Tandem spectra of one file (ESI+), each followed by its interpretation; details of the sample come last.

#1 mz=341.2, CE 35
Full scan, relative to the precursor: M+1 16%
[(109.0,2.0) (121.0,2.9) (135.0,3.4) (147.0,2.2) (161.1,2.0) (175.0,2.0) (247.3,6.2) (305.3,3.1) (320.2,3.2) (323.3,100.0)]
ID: Tentative composition C23H33O2+. The call may need more than this one scan. It comes off at 71.1 min.

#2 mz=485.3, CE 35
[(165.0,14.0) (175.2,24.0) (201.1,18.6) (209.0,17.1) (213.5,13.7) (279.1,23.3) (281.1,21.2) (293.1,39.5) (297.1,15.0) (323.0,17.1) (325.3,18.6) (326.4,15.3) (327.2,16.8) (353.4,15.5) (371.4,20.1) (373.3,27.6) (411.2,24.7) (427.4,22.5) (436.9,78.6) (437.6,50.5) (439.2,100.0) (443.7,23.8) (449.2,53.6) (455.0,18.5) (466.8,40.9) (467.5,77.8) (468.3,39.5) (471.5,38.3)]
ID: Tentative composition C30H45O5+. The call may need more than this one scan. It comes off at 71.1 min.

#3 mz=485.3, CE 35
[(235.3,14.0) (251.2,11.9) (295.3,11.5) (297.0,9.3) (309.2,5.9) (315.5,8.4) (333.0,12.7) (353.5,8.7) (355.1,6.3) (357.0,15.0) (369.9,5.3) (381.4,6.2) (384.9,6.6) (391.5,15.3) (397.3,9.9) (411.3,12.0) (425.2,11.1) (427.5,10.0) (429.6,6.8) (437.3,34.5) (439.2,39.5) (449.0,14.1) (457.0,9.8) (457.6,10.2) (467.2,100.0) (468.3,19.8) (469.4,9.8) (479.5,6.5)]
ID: Tentative composition C30H45O5+. The call may need more than this one scan. It comes off at 71.2 min.

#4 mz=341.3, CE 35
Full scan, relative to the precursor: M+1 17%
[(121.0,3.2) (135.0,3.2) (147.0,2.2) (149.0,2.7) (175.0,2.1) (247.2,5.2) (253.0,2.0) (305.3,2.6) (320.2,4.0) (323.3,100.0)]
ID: Tentative composition C23H33O2+. The call may need more than this one scan. It comes off at 71.2 min.

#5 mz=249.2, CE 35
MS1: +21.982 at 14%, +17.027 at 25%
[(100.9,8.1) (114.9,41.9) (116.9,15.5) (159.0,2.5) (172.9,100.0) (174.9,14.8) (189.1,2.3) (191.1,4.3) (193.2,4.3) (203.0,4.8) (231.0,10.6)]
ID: Tentative composition C13H29O4+. The call may need more than this one scan. It comes off at 71.2 min.

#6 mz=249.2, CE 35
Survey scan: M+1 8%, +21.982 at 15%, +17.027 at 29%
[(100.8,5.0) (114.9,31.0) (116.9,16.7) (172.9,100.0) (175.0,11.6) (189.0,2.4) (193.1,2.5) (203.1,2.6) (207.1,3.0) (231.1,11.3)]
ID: Tentative composition C13H29O4+. The call may need more than this one scan. It comes off at 71.3 min.

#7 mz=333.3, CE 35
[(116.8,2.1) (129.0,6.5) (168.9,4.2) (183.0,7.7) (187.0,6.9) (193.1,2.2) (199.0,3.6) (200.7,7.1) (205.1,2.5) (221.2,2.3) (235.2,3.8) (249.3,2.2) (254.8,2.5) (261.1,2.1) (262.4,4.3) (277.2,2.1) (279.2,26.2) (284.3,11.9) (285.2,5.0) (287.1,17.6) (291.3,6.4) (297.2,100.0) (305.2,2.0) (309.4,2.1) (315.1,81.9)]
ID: Tentative composition C18H37O5+. The call may need more than this one scan. It comes off at 71.3 min.

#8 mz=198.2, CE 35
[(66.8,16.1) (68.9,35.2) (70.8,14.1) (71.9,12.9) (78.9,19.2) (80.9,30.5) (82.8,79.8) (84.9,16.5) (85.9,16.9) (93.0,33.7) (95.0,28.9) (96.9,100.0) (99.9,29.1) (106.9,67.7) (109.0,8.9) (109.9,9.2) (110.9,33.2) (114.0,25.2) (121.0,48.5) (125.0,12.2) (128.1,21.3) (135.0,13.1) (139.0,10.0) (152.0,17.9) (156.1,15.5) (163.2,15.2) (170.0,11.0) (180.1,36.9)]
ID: Tentative composition C12H24NO+. The call may need more than this one scan. It comes off at 71.4 min.

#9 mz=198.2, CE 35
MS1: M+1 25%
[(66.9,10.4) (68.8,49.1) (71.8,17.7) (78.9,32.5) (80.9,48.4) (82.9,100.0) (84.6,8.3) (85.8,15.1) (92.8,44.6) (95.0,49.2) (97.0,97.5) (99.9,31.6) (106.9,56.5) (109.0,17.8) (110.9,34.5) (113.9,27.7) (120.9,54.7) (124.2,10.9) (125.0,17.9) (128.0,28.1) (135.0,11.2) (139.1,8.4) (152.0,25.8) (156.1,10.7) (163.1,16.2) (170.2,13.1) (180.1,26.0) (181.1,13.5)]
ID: Tentative composition C12H24NO+. The call may need more than this one scan. It comes off at 71.5 min.

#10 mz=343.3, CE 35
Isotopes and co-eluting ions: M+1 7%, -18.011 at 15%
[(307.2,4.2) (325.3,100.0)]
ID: Tentative composition C20H39O2S+. The call may need more than this one scan. It comes off at 71.6 min.

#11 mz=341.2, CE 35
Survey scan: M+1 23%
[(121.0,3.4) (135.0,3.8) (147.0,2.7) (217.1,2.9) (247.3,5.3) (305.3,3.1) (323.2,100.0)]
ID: Tentative composition C23H33O2+. The call may need more than this one scan. It comes off at 71.6 min.

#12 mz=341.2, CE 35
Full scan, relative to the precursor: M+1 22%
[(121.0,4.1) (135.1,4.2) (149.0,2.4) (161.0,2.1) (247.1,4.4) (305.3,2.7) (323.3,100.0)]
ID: Tentative composition C23H33O2+. The call may need more than this one scan. It comes off at 71.7 min.

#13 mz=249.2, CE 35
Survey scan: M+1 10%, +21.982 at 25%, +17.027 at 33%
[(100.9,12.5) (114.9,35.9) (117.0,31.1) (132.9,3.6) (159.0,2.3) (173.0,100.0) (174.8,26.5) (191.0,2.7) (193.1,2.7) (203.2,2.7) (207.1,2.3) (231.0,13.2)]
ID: Tentative composition C13H29O4+. The call may need more than this one scan. It comes off at 71.7 min.

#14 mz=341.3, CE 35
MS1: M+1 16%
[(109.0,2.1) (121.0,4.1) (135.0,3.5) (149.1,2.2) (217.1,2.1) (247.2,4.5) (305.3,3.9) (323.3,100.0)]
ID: Tentative composition C23H33O2+. The call may need more than this one scan. It comes off at 71.7 min.

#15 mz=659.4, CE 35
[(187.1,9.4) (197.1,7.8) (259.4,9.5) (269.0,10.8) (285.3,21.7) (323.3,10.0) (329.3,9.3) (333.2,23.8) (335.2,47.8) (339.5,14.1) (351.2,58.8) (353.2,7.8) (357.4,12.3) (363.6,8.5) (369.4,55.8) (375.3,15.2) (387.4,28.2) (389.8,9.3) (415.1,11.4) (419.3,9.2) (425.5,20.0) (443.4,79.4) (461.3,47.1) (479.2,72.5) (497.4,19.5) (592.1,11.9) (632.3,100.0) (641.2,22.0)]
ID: Tentative composition C33H55O13+. The call may need more than this one scan. It comes off at 71.7 min.

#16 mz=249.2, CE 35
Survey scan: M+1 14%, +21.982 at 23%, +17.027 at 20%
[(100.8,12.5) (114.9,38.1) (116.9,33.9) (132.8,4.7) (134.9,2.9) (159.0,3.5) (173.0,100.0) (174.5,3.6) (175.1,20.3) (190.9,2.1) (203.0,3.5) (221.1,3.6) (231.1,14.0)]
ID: Tentative composition C13H29O4+. The call may need more than this one scan. It comes off at 71.8 min.

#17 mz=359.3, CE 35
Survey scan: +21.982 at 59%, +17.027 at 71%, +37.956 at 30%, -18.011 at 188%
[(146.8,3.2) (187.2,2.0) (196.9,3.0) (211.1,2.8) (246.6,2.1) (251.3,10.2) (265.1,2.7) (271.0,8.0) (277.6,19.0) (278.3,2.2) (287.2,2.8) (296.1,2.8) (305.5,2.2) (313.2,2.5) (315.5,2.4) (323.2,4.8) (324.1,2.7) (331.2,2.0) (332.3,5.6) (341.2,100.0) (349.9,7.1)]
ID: Tentative composition C23H35O3+. The call may need more than this one scan. It comes off at 71.9 min.

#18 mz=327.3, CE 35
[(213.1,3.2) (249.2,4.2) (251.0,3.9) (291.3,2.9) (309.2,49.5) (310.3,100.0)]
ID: Tentative composition C20H43N2O+. The call may need more than this one scan. The spectrum may be mixed. It comes off at 71.9 min.

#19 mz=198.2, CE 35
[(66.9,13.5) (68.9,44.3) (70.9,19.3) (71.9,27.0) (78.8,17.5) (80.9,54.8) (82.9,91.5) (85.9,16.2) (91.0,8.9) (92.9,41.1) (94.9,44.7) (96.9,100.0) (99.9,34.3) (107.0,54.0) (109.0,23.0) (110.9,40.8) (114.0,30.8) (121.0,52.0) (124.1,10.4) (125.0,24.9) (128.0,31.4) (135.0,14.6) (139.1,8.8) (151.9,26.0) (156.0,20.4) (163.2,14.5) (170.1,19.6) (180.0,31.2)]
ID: Tentative composition C12H24NO+. The call may need more than this one scan. It comes off at 71.9 min.

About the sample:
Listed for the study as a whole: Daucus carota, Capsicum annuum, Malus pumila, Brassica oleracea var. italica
Instrument: LTQ-FT (Thermo Fisher Scientific)
Sample: organism: Fragaria x ananassa; isolate: KDRI2022_SE62_KP015; tissue: fruit
Project: LC-MS analysis of 15 vegetables and fruits
